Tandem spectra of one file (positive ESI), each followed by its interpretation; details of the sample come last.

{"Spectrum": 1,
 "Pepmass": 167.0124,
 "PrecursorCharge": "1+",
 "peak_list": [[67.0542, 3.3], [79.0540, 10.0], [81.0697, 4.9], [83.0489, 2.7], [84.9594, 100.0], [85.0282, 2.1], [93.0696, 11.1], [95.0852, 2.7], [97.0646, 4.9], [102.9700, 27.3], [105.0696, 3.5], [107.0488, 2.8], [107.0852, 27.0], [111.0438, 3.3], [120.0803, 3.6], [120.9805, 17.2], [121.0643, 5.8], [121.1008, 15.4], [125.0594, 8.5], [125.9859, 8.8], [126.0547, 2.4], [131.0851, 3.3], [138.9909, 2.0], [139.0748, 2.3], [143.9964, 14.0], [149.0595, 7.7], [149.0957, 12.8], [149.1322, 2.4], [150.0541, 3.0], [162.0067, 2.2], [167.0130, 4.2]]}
Likely inorganic or metal-containing ion. This scan alone may not settle the call. Eluted at 277 s.

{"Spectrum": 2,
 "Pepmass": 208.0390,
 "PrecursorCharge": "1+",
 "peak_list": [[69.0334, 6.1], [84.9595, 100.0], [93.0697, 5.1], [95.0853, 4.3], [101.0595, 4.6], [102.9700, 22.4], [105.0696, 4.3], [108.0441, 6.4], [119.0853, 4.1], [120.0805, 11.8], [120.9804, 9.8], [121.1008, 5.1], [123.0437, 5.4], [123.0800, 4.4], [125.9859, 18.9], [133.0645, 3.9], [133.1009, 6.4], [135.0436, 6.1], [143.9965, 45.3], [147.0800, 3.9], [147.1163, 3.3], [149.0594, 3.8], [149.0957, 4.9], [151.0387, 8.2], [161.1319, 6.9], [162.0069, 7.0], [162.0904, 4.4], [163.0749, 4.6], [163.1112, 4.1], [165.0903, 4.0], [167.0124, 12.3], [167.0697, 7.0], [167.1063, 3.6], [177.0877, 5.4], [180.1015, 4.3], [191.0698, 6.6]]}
By mass alone: 69.0334 C4H5O+. Eluted at 285 s.

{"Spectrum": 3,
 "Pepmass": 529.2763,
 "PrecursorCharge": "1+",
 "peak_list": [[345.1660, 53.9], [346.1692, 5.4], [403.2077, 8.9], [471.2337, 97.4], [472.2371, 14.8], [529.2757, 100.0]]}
C28H42NaO8+; most likely C28H42O8 as [M+Na]+. No structure assigned. Eluted at 282 s.
Peak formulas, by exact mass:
  345.1660: C18H26NaO5+ (loss of C10H16O3)
  403.2077: C21H32NaO6+ (loss of C7H10O2)
  471.2337: C25H36NaO7+ (loss of C3H6O)
  529.2757: C28H42NaO8+ (precursor)

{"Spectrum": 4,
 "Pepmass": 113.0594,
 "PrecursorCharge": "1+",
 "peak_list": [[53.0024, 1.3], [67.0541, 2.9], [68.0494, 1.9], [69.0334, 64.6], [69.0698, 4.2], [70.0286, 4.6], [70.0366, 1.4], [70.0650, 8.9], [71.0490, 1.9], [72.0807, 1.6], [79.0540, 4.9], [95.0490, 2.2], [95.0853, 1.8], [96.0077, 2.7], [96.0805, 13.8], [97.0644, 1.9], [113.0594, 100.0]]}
By mass alone: 79.0540 C6H7+, 70.0286 C3H4NO+, 69.0698 C5H9+, 69.0334 C4H5O+. Eluted at 293 s.

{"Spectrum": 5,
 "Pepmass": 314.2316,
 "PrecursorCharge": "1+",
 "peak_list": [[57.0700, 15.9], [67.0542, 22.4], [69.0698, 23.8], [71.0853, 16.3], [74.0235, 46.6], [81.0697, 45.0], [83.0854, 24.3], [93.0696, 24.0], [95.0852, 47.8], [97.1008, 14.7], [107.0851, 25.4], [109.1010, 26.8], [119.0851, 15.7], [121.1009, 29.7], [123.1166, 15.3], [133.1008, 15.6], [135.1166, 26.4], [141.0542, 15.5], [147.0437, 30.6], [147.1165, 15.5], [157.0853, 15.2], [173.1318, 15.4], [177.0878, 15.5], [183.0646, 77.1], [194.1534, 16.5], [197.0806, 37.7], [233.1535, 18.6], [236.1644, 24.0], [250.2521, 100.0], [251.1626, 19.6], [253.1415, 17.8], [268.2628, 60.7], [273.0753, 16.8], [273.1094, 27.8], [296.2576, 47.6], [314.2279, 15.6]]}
Ion formula probably C17H32NO4+. Eluted at 294 s.
Peak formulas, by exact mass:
  57.0700: C4H9+
  67.0542: C5H7+
  69.0698: C5H9+
  71.0853: C5H11+
  81.0697: C6H9+
  83.0854: C6H11+
  93.0696: C7H9+
  95.0852: C7H11+
  97.1008: C7H13+
  107.0851: C8H11+
  109.1010: C8H13+
  119.0851: C9H11+ (loss of C8H21NO4)
  121.1009: C9H13+ (loss of C8H19NO4)
  123.1166: C9H15+ (loss of C8H17NO4)
  133.1008: C10H13+ (loss of C7H19NO4)
  135.1166: C10H15+ (loss of C7H17NO4)
  141.0542: C7H9O3+ (loss of C10H23NO)
  147.0437: C9H7O2+ (loss of C8H25NO2)
  147.1165: C11H15+ (loss of C6H17NO4)
  157.0853: C8H13O3+ (loss of C9H19NO)
  194.1534: C12H20NO+ (loss of C5H12O3)
  233.1535: C15H21O2+ (loss of C2H11NO2)
  236.1644: C14H22NO2+ (loss of C3H10O2)
  251.1626: C15H23O3+ (loss of C2H9NO)

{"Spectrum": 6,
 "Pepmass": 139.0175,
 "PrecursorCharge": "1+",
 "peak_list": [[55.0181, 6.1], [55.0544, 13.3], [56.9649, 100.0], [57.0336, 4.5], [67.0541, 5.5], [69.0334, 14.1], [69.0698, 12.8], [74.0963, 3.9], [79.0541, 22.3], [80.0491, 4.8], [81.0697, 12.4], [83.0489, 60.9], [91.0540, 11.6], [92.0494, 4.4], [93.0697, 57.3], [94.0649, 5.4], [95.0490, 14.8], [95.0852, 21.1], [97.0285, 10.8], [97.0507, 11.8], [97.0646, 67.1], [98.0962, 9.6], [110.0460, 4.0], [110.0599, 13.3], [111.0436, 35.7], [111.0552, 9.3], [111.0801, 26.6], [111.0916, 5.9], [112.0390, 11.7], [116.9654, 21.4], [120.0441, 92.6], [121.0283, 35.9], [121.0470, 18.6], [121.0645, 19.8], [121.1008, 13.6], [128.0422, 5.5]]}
Likely calcium adduct ion: CaC4H7N2O+. This scan alone may not settle the call. Eluted at 278 s.

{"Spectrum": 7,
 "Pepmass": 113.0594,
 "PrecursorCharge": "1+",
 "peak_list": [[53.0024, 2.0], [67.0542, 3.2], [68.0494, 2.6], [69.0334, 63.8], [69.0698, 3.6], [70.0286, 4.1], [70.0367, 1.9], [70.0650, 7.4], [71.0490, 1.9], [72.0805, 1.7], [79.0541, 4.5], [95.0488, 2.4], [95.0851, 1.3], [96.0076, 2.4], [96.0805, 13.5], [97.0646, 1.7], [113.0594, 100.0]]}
By mass alone: 79.0541 C6H7+, 70.0286 C3H4NO+, 69.0698 C5H9+, 69.0334 C4H5O+, 67.0542 C5H7+. Eluted at 281 s.

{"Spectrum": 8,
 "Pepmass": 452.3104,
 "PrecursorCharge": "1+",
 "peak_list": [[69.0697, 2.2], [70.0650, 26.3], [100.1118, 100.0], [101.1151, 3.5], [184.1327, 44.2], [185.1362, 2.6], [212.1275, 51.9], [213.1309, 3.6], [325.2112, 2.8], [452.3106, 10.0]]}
Ion formula probably C24H42N3O5+. Class: Peptidomimetics. Eluted at 287 s.
Peak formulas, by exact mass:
  70.0650: C4H8N+
  100.1118: C6H14N+
  184.1327: C10H18NO2+
  212.1275: C11H18NO3+
  452.3106: C24H42N3O5+ (precursor)

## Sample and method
Organism: Alternaria
Acquired on: Q Exactive
Preparation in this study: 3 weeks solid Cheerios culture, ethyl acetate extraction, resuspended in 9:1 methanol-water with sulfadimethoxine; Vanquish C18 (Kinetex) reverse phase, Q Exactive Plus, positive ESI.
Material: fungal culture extract
Time: 3 weeks
Method: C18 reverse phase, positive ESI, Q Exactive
Extract: ethyl acetate
Data set: Chemical and Genetic Fungal Diversity
Keywords: LCMS, ALTERNARIA
